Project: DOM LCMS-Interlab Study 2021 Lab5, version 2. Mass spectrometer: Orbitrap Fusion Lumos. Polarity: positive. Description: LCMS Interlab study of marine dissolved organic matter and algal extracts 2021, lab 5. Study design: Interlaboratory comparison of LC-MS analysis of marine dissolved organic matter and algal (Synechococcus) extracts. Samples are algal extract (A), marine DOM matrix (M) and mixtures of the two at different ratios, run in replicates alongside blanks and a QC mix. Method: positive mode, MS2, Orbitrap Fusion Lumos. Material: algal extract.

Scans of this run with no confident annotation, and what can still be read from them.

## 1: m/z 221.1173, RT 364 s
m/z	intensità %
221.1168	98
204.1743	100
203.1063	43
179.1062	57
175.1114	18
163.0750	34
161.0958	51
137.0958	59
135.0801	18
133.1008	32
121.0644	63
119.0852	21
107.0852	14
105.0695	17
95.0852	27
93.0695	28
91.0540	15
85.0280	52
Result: Composition C13H17O3+; not identified further. Estimated probability 1.00.
Peak formulas, by exact mass: m/z 85.0280 C4H5O2+ loss of C9H12O; m/z 91.0540 C7H7+ loss of C6H10O3; m/z 93.0695 C7H9+ loss of C6H8O3; m/z 95.0852 C7H11+ loss of C6H6O3; m/z 105.0695 C8H9+ loss of C5H8O3; m/z 107.0852 C8H11+ loss of C5H6O3; m/z 119.0852 C9H11+ loss of C4H6O3; m/z 121.0644 C8H9O+ loss of C5H8O2; m/z 133.1008 C10H13+ loss of C3H4O3; m/z 135.0801 C9H11O+ loss of C4H6O2; m/z 137.0958 C9H13O+ loss of C4H4O2; m/z 161.0958 C11H13O+ loss of C2H4O2; m/z 163.0750 C10H11O2+ loss of C3H6O; m/z 175.1114 C12H15O+ loss of CH2O2; m/z 179.1062 C11H15O2+ loss of C2H2O; m/z 203.1063 C13H15O2+ loss of H2O; m/z 221.1168 precursor
Candidates for C13H16O3 [M+H]+, with the chance of each: CC(=O)C=CC12OC1(C)C=CC(=O)C2(C)C (0.34); something else (0.66)

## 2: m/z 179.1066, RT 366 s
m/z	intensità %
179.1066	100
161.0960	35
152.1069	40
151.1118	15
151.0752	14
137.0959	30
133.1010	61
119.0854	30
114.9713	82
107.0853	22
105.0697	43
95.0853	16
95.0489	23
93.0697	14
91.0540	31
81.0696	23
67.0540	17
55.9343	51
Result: Composition C11H15O2+; not identified further. Possibly formed in the source. Estimated probability 1.00.
Peak formulas, by exact mass: m/z 67.0540 C5H7+ loss of C6H8O2; m/z 81.0696 C6H9+ loss of C5H6O2; m/z 91.0540 C7H7+ loss of C4H8O2; m/z 93.0697 C7H9+ loss of C4H6O2; m/z 95.0489 C6H7O+ loss of C5H8O; m/z 95.0853 C7H11+ loss of C4H4O2; m/z 105.0697 C8H9+ loss of C3H6O2; m/z 107.0853 C8H11+ loss of C3H4O2; m/z 119.0854 C9H11+ loss of C2H4O2; m/z 133.1010 C10H13+ loss of CH2O2; m/z 137.0959 C9H13O+ loss of C2H2O; m/z 151.0752 C9H11O2+ loss of C2H4; m/z 151.1118 C10H15O+ loss of CO; m/z 161.0960 C11H13O+ loss of H2O; m/z 179.1066 precursor

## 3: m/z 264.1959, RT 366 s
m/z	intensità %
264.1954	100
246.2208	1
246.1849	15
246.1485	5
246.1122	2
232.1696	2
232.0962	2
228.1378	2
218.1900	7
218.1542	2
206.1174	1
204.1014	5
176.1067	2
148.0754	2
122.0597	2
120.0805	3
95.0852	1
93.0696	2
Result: C16H26NO2+; most likely C16H25NO2 as [M+H]+. No structure assigned. Estimated probability 0.85.
Peak formulas, by exact mass: m/z 93.0696 C7H9+ loss of C9H17NO2; m/z 95.0852 C7H11+ loss of C9H15NO2; m/z 120.0805 C8H10N+ loss of C8H16O2; m/z 122.0597 C7H8NO+ loss of C9H18O; m/z 148.0754 C9H10NO+ loss of C7H16O; m/z 176.1067 C11H14NO+ loss of C5H12O; m/z 206.1174 C12H16NO2+ loss of C4H10; m/z 218.1542 C14H20NO+ loss of C2H6O; m/z 218.1900 C15H24N+ loss of CH2O2; m/z 232.1696 C15H22NO+ loss of CH4O; m/z 246.1849 C16H24NO+ loss of H2O; m/z 264.1954 precursor
Candidates for C16H25NO2 [M+H]+, with the chance of each: Fawcettimine, CC1CC2CC(=O)C3CCCN4CCCC23C4(O)C1 (0.20); Lycodoline, CC1CC2CC(=O)C3CCCN4CCCC2(O)C34C1 (0.14); CC1CC(O)C23CCCN4CCCC42C(=O)CC3C1 (0.03); CC1CCC2(O)N3CCCC4C(=O)CC1C42CCC3 (0.03); something else (0.60)

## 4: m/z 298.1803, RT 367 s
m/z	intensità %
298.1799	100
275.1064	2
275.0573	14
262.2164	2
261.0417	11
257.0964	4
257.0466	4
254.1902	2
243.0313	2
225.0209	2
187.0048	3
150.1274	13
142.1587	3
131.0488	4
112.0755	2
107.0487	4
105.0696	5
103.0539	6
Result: Ion formula probably C19H24NO2+.

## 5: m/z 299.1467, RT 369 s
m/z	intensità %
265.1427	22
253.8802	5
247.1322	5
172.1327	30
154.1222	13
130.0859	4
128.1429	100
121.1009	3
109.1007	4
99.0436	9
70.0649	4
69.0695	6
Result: Composition C13H24NaO6+; not identified further. Another ion of the same compound would help confirm this. Some main peaks are unassigned, so the spectrum may be mixed.

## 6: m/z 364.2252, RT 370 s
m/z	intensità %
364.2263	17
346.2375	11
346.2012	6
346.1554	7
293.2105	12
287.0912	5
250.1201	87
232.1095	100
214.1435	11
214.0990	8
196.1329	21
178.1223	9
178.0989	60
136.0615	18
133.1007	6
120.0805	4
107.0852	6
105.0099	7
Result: Fragments with one fitting formula: 136.0615 C5H6N5+, 133.1007 C10H13+, 107.0852 C8H11+. Possible markers: 136.0615 (protonated adenine). No confident formula. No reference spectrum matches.

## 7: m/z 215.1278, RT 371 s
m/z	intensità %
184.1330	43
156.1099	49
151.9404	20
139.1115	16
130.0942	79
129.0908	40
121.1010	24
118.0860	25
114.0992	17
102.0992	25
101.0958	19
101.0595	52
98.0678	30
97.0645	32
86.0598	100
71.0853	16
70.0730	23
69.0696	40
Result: Composition C11H19O4+; not identified further. A better scan would help confirm this. Some main peaks are unassigned, so the spectrum may be mixed.

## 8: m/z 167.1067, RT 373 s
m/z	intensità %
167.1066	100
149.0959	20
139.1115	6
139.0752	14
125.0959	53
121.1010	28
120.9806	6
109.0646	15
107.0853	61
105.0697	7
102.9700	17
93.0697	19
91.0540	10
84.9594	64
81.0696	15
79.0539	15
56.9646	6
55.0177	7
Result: Composition C10H15O2+; not identified further. Estimated probability 1.00.
Peak formulas, by exact mass: m/z 55.0177 C3H3O+ loss of C7H12O; m/z 79.0539 C6H7+ loss of C4H8O2; m/z 81.0696 C6H9+ loss of C4H6O2; m/z 91.0540 C7H7+ loss of C3H8O2; m/z 93.0697 C7H9+ loss of C3H6O2; m/z 105.0697 C8H9+ loss of C2H6O2; m/z 107.0853 C8H11+ loss of C2H4O2; m/z 109.0646 C7H9O+ loss of C3H6O; m/z 121.1010 C9H13+ loss of CH2O2; m/z 125.0959 C8H13O+ loss of C2H2O; m/z 139.0752 C8H11O2+ loss of C2H4; m/z 139.1115 C9H15O+ loss of CO; m/z 149.0959 C10H13O+ loss of H2O; m/z 167.1066 precursor

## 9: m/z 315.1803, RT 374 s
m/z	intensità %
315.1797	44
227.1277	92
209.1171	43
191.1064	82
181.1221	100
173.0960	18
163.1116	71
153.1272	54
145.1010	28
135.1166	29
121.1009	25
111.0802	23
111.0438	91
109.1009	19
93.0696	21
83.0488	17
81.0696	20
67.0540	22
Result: Ion formula probably C16H27O6+. Estimated probability 0.77.
Peak formulas, by exact mass: m/z 67.0540 C5H7+; m/z 81.0696 C6H9+; m/z 83.0488 C5H7O+; m/z 93.0696 C7H9+; m/z 109.1009 C8H13+; m/z 111.0438 C6H7O2+; m/z 111.0802 C7H11O+; m/z 121.1009 C9H13+ loss of C7H14O6; m/z 135.1166 C10H15+ loss of C6H12O6; m/z 145.1010 C11H13+ loss of C5H14O6; m/z 153.1272 C10H17O+ loss of C6H10O5; m/z 163.1116 C11H15O+ loss of C5H12O5; m/z 173.0960 C12H13O+ loss of C4H14O5; m/z 181.1221 C11H17O2+ loss of C5H10O4; m/z 209.1171 C12H17O3+ loss of C4H10O3; m/z 227.1277 C12H19O4+ loss of C4H8O2; m/z 315.1797 precursor

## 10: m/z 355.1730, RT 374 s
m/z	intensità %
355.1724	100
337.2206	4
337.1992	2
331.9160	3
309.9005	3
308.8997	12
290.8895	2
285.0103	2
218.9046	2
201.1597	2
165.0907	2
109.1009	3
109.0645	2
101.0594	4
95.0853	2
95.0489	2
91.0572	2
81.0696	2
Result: Fragments with one fitting formula: 165.0907 C10H13O2+, 109.1009 C8H13+, 109.0645 C7H9O+, 101.0594 C5H9O2+, 95.0853 C7H11+, 95.0489 C6H7O+, 81.0696 C6H9+. No confident formula. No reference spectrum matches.

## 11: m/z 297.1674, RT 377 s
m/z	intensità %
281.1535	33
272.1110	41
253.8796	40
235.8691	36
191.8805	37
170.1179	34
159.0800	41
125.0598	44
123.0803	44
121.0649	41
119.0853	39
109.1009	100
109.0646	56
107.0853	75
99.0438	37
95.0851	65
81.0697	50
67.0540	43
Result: Ion formula probably C14H26NaO5+. The call may need more than this one scan. Estimated probability 0.76.
Peak formulas, by exact mass: m/z 67.0540 C5H7+; m/z 81.0697 C6H9+; m/z 95.0851 C7H11+; m/z 99.0438 C5H7O2+ loss of C9H19NaO3; m/z 107.0853 C8H11+ loss of C6H15NaO5; m/z 109.0646 C7H9O+ loss of C7H17NaO4; m/z 109.1009 C8H13+ loss of C6H13NaO5; m/z 119.0853 C9H11+ loss of C5H15NaO5; m/z 121.0649 C8H9O+ loss of C6H17NaO4; m/z 123.0803 C8H11O+ loss of C6H15NaO4; m/z 125.0598 C7H9O2+ loss of C7H17NaO3; m/z 159.0800 C11H11O+ loss of C3H15NaO4

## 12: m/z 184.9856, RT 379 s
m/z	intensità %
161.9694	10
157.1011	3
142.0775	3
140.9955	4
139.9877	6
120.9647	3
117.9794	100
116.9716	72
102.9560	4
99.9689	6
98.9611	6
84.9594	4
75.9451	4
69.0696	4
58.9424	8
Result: Reads as inorganic or metal-containing ion. Estimated probability 0.80.

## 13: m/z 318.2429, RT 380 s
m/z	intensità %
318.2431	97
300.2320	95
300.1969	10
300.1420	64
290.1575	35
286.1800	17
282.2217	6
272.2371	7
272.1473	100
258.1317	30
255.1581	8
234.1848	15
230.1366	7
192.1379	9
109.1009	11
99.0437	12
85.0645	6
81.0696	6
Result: C20H32NO2+; most likely C20H31NO2 as [M+H]+. No structure assigned.

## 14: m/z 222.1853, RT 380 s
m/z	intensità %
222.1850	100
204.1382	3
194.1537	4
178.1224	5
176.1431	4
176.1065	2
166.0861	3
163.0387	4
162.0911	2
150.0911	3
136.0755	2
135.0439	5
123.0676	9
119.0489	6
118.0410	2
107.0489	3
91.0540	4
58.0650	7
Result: C14H24NO+; most likely C14H23NO as [M+H]+. No structure assigned. Estimated probability 0.81.
Peak formulas, by exact mass: m/z 58.0650 C3H8N+ loss of C11H16O; m/z 91.0540 C7H7+ loss of C7H17NO; m/z 107.0489 C7H7O+ loss of C7H17N; m/z 119.0489 C8H7O+ loss of C6H17N; m/z 123.0676 C7H9NO+•; m/z 136.0755 C8H10NO+ loss of C6H14; m/z 150.0911 C9H12NO+ loss of C5H12; m/z 176.1431 C12H18N+ loss of C2H6O; m/z 178.1224 C11H16NO+ loss of C3H8; m/z 194.1537 C12H20NO+ loss of C2H4; m/z 222.1850 precursor

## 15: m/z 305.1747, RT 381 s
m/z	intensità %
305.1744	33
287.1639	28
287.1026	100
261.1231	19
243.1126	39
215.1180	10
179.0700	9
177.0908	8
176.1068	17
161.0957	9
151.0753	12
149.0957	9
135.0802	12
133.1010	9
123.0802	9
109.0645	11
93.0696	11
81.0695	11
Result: Ion formula probably C18H25O4+.
